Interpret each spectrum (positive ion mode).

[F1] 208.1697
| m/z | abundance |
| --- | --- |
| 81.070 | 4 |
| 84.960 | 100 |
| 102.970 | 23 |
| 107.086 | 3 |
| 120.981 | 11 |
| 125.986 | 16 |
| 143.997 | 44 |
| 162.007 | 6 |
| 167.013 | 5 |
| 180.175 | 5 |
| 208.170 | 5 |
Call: Composition C13H22NO+; not identified further. Another ion of the same compound would help confirm this. Some main peaks are unassigned, so the spectrum may be mixed. Observed at 445 s.

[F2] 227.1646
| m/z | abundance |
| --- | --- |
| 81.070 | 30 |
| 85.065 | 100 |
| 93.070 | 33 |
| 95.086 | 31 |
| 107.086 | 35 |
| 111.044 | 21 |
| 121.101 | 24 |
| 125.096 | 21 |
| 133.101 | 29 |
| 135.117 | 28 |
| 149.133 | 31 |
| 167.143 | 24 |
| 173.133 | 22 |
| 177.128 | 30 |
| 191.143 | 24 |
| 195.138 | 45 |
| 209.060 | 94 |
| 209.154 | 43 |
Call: C13H23O3+; most likely C13H22O3 as [M+H]+. No structure assigned. Observed at 450 s.
Assigned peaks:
  m/z 209.154 C13H21O2+ (H2O lost)
  m/z 195.138 C12H19O2+ (CH4O lost)
  m/z 191.143 C13H19O+ (2 H2O lost)
  m/z 177.128 C12H17O+ (CH6O2 lost)
  m/z 173.133 C13H17+ (3 H2O lost)
  m/z 167.143 C11H19O+ (C2H4O2 lost)
  m/z 149.133 C11H17+ (C2H6O3 lost)
  m/z 135.117 C10H15+ (C3H8O3 lost)
  m/z 125.096 C8H13O+ (C5H10O2 lost)
  m/z 111.044 C6H7O2+ (C7H16O lost)
  m/z 107.086 C8H11+ (C5H12O3 lost)
  m/z 95.086 C7H11+ (C6H12O3 lost)
  m/z 93.070 C7H9+ (C6H14O3 lost)
  m/z 85.065 C5H9O+ (C8H14O2 lost)
  m/z 81.070 C6H9+ (C7H14O3 lost)

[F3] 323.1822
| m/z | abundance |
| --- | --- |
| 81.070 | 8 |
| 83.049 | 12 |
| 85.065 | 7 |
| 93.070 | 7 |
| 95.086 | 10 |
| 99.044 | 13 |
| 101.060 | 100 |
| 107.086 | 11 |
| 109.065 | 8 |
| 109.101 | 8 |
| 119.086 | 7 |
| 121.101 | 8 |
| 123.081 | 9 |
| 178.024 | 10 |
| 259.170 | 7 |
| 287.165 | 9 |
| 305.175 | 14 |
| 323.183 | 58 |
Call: Formula candidates: C14H31N2O2S2+, score 0.15; C13H27N2O7+, score 0.13. Small ions: 119.086 C9H11+, 109.101 C8H13+, 109.065 C7H9O+, 107.086 C8H11+, 101.060 C5H9O2+, 99.044 C5H7O2+, 95.086 C7H11+, 93.070 C7H9+, 85.065 C5H9O+, 83.049 C5H7O+, 81.070 C6H9+. Observed at 453 s.

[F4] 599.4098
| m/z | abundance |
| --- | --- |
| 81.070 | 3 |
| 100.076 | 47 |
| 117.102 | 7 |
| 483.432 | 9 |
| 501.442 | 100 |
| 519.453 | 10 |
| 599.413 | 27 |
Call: C32H59N2O6S+; most likely C32H58N2O6S as [M+H]+. No structure assigned. Observed at 459 s.
Assigned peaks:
  m/z 599.413 precursor
  m/z 519.453 C32H59N2O3+ (SO3 lost)
  m/z 501.442 C32H57N2O2+ (H2O4S lost)
  m/z 117.102 C5H13N2O+
  m/z 100.076 C5H10NO+
Ranked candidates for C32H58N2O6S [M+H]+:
  CC(=O)NCCCNC1CCC2(C)C(C1)CC(O)C1C2CCC2(C)C(C(C)CCC(OS(=O)(=O)O)C(C)C)CCC12 (in silico), p=14%
  not listed, p=86%

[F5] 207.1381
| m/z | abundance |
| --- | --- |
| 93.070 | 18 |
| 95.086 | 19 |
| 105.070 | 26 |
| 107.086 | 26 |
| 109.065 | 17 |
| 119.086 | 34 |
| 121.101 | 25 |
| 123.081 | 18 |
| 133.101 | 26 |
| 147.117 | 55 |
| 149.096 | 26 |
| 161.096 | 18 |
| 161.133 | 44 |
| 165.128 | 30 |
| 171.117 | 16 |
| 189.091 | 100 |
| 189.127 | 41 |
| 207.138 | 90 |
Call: Composition C13H19O2+; not identified further. Observed at 468 s.
Assigned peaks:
  m/z 207.138 precursor
  m/z 189.127 C13H17O+ (H2O lost)
  m/z 171.117 C13H15+ (2 H2O lost)
  m/z 165.128 C11H17O+ (C2H2O lost)
  m/z 161.133 C12H17+ (CH2O2 lost)
  m/z 161.096 C11H13O+ (C2H6O lost)
  m/z 149.096 C10H13O+ (C3H6O lost)
  m/z 147.117 C11H15+ (C2H4O2 lost)
  m/z 119.086 C9H11+ (C4H8O2 lost)
  m/z 109.065 C7H9O+ (C6H10O lost)
  m/z 107.086 C8H11+ (C5H8O2 lost)
  m/z 105.070 C8H9+ (C5H10O2 lost)
  m/z 95.086 C7H11+ (C6H8O2 lost)
  m/z 93.070 C7H9+ (C6H10O2 lost)

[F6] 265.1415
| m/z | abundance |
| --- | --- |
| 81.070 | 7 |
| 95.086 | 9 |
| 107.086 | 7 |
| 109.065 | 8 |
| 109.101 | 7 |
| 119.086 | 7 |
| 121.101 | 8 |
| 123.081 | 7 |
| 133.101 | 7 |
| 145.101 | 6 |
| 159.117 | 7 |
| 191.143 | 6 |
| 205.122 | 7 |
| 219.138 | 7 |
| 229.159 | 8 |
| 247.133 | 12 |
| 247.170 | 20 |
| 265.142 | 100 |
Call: Tentative composition C13H22NaO4+. Another ion of the same compound would help confirm this. Observed at 469 s.
Assigned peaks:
  m/z 265.142 precursor
  m/z 205.122 C13H17O2+ (H5NaO2 lost)
  m/z 191.143 C13H19O+ (H3NaO3 lost)
  m/z 159.117 C12H15+ (CH7NaO4 lost)
  m/z 145.101 C11H13+ (C2H9NaO4 lost)
  m/z 119.086 C9H11+ (C4H11NaO4 lost)
  m/z 109.101 C8H13+ (C5H9NaO4 lost)
  m/z 109.065 C7H9O+ (C6H13NaO3 lost)
  m/z 107.086 C8H11+ (C5H11NaO4 lost)
  m/z 95.086 C7H11+ (C6H11NaO4 lost)
  m/z 81.070 C6H9+ (C7H13NaO4 lost)

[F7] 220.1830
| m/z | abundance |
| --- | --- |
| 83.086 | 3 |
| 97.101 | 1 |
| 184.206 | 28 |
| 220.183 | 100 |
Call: C12H27ClN+; most likely C12H26ClN as [M+H]+. No structure assigned. Observed at 486 s.
Assigned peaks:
  m/z 220.183 precursor
  m/z 184.206 C12H26N+ (HCl lost)
  m/z 97.101 C7H13+ (C5H14ClN lost)
  m/z 83.086 C6H11+ (C6H16ClN lost)
Ranked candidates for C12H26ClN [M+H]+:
  2-chlorododecan-1-amine, CCCCCCCCCCC(Cl)CN, p=10%
  not listed, p=90%

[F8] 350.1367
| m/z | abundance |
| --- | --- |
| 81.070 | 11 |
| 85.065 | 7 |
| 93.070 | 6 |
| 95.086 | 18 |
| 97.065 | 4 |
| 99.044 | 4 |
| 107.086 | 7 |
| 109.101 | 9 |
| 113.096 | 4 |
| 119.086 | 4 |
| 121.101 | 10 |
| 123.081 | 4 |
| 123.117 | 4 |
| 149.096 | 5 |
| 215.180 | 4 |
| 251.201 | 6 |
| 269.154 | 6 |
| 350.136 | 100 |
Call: C19H21NNaO4+; most likely C19H21NO4 as [M+Na]+. No structure assigned. Another ion of the same compound would help confirm this. Observed at 490 s.
Assigned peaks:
  m/z 350.136 precursor
  m/z 269.154 C18H21O2+ (CNNaO2 lost)
  m/z 149.096 C10H13O+
  m/z 123.117 C9H15+
  m/z 119.086 C9H11+
  m/z 113.096 C7H13O+
  m/z 109.101 C8H13+
  m/z 107.086 C8H11+
  m/z 99.044 C5H7O2+
  m/z 97.065 C6H9O+
  m/z 95.086 C7H11+
  m/z 93.070 C7H9+
  m/z 85.065 C5H9O+
  m/z 81.070 C6H9+

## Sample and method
Source given for the study: environmental samples
MS platform: Q Exactive
Study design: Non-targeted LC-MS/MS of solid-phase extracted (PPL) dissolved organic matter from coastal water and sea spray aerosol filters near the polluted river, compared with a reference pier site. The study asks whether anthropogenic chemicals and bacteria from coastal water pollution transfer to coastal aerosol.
This injection: material: aerosol filter extract
Title: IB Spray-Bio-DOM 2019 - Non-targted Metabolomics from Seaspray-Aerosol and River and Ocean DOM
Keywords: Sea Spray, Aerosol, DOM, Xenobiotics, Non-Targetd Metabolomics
